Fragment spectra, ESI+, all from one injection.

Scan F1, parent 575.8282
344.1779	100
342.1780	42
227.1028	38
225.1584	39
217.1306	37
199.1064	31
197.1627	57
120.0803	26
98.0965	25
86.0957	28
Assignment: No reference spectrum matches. No formula scored well. Small ions: 120.0803 C8H10N+, 98.0965 C6H12N+, 86.0957 C5H12N+. Commonly read as 120.0803 (phenylalanine immonium), 86.0957 (leucine or isoleucine immonium), though other structures fit. Observed at 3.0 min.

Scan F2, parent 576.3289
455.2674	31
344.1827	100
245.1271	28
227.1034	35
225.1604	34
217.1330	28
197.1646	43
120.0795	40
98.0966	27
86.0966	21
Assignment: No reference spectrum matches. No formula scored well. Small ions: 98.0966 C6H12N+, 86.0966 C5H12N+. Commonly read as 86.0966 (leucine or isoleucine immonium), though other structures fit. Observed at 3.1 min.

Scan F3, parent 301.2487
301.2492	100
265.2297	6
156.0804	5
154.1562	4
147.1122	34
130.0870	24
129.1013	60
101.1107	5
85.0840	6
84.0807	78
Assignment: Tentatively Lys-C10:0, CCCCCCCCCC(=O)NC(CCCCN)C(=O)O (C16H32N2O3, [M+H]+). Class: Carboxylic acids and derivatives. Confidence 0.63. Observed at 3.0 min.
Chance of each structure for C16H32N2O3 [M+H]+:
- Lys-C10:0, CCCCCCCCCC(=O)NC(CCCCN)C(=O)O: 63%
- something else: 37%
Assigned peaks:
- 84.0807 C5H10N+
- 129.1013 C6H13N2O+ loss of C10H20O2
- 130.0870 C6H12NO2+ loss of C10H21NO
- 147.1122 C6H15N2O2+ loss of C10H18O
- 301.2492 C16H33N2O3+ precursor

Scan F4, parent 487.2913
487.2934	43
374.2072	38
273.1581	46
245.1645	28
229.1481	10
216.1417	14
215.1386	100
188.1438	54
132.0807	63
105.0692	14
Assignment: Likely formula C26H38N4O5 ([M+H]+, ion C26H39N4O5+). Confidence 0.75. Observed at 3.0 min.
Assigned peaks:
- 105.0692 C8H9+
- 132.0807 C9H10N+
- 188.1438 C13H18N+
- 215.1386 C10H19N2O3+
- 245.1645 C15H21N2O+
- 273.1581 C16H21N2O2+
- 487.2934 C26H39N4O5+ precursor

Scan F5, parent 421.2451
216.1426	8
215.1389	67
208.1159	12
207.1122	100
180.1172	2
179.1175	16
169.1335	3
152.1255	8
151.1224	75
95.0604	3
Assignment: Likely formula C21H32N4O5 ([M+H]+, ion C21H33N4O5+). Class: Carboxylic acids and derivatives. Confidence 0.84. Observed at 2.9 min.
Assigned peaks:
- 151.1224 C9H15N2+
- 179.1175 C10H15N2O+
- 207.1122 C11H15N2O2+
- 215.1389 C10H19N2O3+

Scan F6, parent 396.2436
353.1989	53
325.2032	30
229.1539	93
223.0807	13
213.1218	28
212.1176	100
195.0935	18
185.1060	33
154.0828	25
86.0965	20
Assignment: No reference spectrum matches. No formula scored well. Small ions: 86.0965 C5H12N+. Commonly read as 86.0965 (leucine or isoleucine immonium), though other structures fit. Observed at 3.1 min.

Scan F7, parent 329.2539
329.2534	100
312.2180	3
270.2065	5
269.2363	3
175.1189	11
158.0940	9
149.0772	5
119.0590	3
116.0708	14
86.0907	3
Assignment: Likely formula C16H32N4O3 ([M+H]+, ion C16H33N4O3+). A better scan would help confirm this. Confidence 0.77. Observed at 3.0 min.
Chance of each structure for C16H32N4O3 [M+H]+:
- C10:0 N-Acyl Arginine, CCCCCCCCCC(=O)NC(CCCNC(=N)N)C(=O)O (in silico): 9%
- something else: 91%
Assigned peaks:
- 116.0708 C5H10NO2+
- 119.0590 C7H7N2+
- 158.0940 C11H12N+ loss of C5H21N3O3
- 175.1189 C6H15N4O2+ loss of C10H18O
- 270.2065 C15H28NO3+ loss of CH5N3
- 329.2534 C16H33N4O3+ precursor

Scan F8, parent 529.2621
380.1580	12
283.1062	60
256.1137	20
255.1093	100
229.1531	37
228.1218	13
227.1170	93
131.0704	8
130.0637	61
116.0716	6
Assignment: Ion formula probably C27H37N4O7+. Another ion of the same compound would help confirm this. Confidence 0.73. Observed at 3.0 min.
Assigned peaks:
- 116.0716 C5H10NO2+
- 130.0637 C9H8N+
- 131.0704 C6H11O3+
- 227.1170 C14H15N2O+
- 229.1531 C11H21N2O3+
- 283.1062 C16H15N2O3+
- 380.1580 C21H22N3O4+ loss of C6H15NO3

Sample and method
Species named by the depositors: Escherichia coli
Acquired on: maXis 4G
Extract: solid-phase extraction, methanol eluate
Material: culture supernatant
Medium: tryptic soy broth
Project: AMG Bloom Attack
Tags: bacteria, cultures, bloom
